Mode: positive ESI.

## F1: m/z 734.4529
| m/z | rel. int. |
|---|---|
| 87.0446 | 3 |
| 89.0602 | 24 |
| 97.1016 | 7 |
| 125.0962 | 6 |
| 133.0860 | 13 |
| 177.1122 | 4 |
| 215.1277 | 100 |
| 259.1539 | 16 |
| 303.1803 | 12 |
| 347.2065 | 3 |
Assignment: Ion C33H68NO16+, likely [M+NH4]+ of C33H64O16; structure open. Retention 6.9 min.
Assigned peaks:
- 89.0602 C4H9O2+
- 97.1016 C7H13+
- 125.0962 C8H13O+
- 133.0860 C6H13O3+
- 215.1277 C11H19O4+
- 259.1539 C13H23O5+
- 303.1803 C15H27O6+

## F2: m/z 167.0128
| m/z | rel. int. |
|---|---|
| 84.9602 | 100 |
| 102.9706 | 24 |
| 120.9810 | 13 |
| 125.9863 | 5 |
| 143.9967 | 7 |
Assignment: Likely inorganic or metal-containing ion. Retention 6.9 min.

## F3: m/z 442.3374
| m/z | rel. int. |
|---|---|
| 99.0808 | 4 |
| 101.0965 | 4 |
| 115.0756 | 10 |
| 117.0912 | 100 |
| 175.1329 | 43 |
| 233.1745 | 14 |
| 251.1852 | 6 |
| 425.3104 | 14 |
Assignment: Likely PPG (7), CC(O)COC(C)COC(C)COC(C)COC(C)COC(C)COC(C)CO (C21H44O8, [M+NH4]+). Class: Organooxygen compounds. Retention 6.9 min.
Possible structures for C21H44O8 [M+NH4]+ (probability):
- 0.76 PPG (7), CC(O)COC(C)COC(C)COC(C)COC(C)COC(C)COC(C)CO
- 0.04 CC(O)COCC(C)OCC(C)OCC(C)OCC(C)OCC(C)OCC(C)O
- 0.20 not listed
Assigned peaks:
- 99.0808 C6H11O+
- 115.0756 C6H11O2+
- 117.0912 C6H13O2+
- 175.1329 C9H19O3+
- 233.1745 C12H25O4+
- 251.1852 C12H27O5+ loss of C9H21NO3
- 425.3104 C21H45O8+ loss of NH3

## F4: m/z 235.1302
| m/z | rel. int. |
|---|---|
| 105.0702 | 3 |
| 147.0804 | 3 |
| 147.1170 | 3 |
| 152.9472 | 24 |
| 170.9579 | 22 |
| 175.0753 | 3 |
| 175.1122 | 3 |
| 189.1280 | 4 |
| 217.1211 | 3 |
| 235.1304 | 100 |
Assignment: Composition C12H20NaO3+; not identified further. This ion alone may not settle the call. Retention 7.0 min.

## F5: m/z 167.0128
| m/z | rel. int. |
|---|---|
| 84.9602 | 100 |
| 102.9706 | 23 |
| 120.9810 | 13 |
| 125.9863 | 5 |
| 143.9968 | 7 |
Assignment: Likely inorganic or metal-containing ion. Retention 7.0 min.

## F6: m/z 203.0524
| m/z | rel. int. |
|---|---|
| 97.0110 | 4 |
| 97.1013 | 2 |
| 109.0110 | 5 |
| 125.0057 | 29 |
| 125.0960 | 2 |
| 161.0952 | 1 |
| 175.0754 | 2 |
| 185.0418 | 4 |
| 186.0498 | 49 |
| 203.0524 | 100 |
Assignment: Tentatively Diphenylsulfoxide, [O-][S+](c1ccccc1)c1ccccc1 (C12H10OS, [M+H]+). Retention 7.0 min.
Possible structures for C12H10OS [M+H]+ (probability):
- 0.65 Diphenylsulfoxide, [O-][S+](c1ccccc1)c1ccccc1
- 0.35 not listed
Assigned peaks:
- 97.0110 C5H5S+ loss of C7H6O
- 109.0110 C6H5S+ loss of C6H6O
- 125.0057 C6H5OS+ loss of C6H6
- 185.0418 C12H9S+ loss of H2O
- 186.0498 C12H10S+•
- 203.0524 C12H11OS+ (precursor)

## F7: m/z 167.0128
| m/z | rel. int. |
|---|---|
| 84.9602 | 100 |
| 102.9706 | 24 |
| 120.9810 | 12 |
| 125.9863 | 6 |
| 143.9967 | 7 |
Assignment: Likely inorganic or metal-containing ion. Retention 7.1 min.

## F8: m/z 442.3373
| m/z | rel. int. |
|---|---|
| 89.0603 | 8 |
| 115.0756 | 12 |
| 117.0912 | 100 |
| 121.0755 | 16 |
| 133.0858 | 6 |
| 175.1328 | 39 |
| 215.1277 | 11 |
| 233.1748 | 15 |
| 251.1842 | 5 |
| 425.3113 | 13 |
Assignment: Likely PPG (7), CC(O)COC(C)COC(C)COC(C)COC(C)COC(C)COC(C)CO (C21H44O8, [M+NH4]+). Retention 7.1 min.
Possible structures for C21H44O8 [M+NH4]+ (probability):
- 0.74 PPG (7), CC(O)COC(C)COC(C)COC(C)COC(C)COC(C)COC(C)CO
- 0.04 CC(O)COCC(C)OCC(C)OCC(C)OCC(C)OCC(C)OCC(C)O
- 0.22 not listed
Assigned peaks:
- 89.0603 C4H9O2+
- 115.0756 C6H11O2+
- 117.0912 C6H13O2+
- 133.0858 C6H13O3+
- 175.1328 C9H19O3+
- 215.1277 C11H19O4+
- 233.1748 C12H25O4+
- 425.3113 C21H45O8+ loss of NH3

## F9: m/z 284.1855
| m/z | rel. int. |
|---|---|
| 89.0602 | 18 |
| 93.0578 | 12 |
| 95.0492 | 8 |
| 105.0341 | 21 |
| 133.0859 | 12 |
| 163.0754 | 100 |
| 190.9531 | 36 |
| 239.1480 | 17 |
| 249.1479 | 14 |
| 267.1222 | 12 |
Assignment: Ion formula probably C15H26NO4+. Retention 7.1 min.

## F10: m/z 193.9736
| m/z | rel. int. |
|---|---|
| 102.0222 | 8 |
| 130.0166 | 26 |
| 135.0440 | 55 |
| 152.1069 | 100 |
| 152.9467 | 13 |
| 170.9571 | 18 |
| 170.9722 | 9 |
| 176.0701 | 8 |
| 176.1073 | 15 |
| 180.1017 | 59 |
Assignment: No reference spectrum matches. No confident formula. Retention 7.1 min.

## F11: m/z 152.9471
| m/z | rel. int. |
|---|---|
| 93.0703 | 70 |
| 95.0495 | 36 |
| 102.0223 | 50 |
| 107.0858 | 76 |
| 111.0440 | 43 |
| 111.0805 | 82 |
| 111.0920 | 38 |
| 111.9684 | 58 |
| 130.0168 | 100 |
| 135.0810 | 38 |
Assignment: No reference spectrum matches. No confident formula. Retention 7.2 min.

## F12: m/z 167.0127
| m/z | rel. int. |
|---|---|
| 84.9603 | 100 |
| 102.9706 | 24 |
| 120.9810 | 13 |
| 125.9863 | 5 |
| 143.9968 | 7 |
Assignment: Likely inorganic or metal-containing ion. Retention 7.2 min.

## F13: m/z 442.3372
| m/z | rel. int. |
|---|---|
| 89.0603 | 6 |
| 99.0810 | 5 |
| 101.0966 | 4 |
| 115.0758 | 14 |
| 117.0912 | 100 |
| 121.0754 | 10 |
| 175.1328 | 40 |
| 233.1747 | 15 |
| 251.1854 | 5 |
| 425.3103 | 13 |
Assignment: Likely PPG (7), CC(O)COC(C)COC(C)COC(C)COC(C)COC(C)COC(C)CO (C21H44O8, [M+NH4]+). Retention 7.2 min.
Possible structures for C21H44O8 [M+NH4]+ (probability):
- 0.75 PPG (7), CC(O)COC(C)COC(C)COC(C)COC(C)COC(C)COC(C)CO
- 0.04 CC(O)COCC(C)OCC(C)OCC(C)OCC(C)OCC(C)OCC(C)O
- 0.21 not listed
Assigned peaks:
- 89.0603 C4H9O2+
- 99.0810 C6H11O+
- 101.0966 C6H13O+
- 115.0758 C6H11O2+
- 117.0912 C6H13O2+
- 175.1328 C9H19O3+
- 233.1747 C12H25O4+
- 251.1854 C12H27O5+ loss of C9H21NO3
- 425.3103 C21H45O8+ loss of NH3

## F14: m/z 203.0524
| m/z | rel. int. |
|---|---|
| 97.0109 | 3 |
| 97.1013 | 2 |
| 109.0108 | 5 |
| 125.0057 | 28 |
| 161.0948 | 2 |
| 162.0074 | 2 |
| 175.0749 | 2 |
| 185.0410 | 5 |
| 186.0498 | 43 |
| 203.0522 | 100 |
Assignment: Tentatively Diphenylsulfoxide, [O-][S+](c1ccccc1)c1ccccc1 (C12H10OS, [M+H]+). Retention 7.2 min.
Possible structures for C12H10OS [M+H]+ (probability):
- 0.64 Diphenylsulfoxide, [O-][S+](c1ccccc1)c1ccccc1
- 0.36 not listed
Assigned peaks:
- 97.0109 C5H5S+ loss of C7H6O
- 109.0108 C6H5S+ loss of C6H6O
- 125.0057 C6H5OS+ loss of C6H6
- 186.0498 C12H10S+•
- 203.0522 C12H11OS+ (precursor)

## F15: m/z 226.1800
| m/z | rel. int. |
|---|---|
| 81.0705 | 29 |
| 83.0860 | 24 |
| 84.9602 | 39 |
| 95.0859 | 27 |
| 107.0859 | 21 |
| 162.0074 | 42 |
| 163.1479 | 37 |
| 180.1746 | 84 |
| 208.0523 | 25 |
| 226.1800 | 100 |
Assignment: Ion formula probably C13H24NO2+. Retention 7.3 min.
Assigned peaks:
- 81.0705 C6H9+ loss of C7H15NO2
- 83.0860 C6H11+ loss of C7H13NO2
- 95.0859 C7H11+ loss of C6H13NO2
- 107.0859 C8H11+ loss of C5H13NO2
- 163.1479 C12H19+ loss of CH5NO2
- 180.1746 C12H22N+ loss of CH2O2
- 226.1800 C13H24NO2+ (precursor)

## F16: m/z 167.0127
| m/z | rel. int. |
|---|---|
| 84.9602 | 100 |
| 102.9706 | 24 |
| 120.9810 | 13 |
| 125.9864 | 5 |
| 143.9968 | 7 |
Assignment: Likely inorganic or metal-containing ion. Retention 7.3 min.

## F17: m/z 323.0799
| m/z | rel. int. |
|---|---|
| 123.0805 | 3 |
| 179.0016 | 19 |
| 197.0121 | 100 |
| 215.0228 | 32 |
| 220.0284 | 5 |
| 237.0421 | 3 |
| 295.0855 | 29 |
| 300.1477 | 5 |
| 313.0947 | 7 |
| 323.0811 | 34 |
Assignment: Likely metal adduct ion. Retention 7.3 min.

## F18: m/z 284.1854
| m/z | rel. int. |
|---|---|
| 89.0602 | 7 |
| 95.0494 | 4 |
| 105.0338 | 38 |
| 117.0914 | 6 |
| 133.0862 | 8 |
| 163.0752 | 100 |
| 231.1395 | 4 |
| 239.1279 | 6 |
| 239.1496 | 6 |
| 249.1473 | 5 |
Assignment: Ion formula probably C15H26NO4+. Retention 7.3 min.

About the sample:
Instrument: Q Exactive
Study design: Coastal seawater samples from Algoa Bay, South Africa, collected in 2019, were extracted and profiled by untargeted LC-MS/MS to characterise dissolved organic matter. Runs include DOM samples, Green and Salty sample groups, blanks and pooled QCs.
Run type: blank
Dataset: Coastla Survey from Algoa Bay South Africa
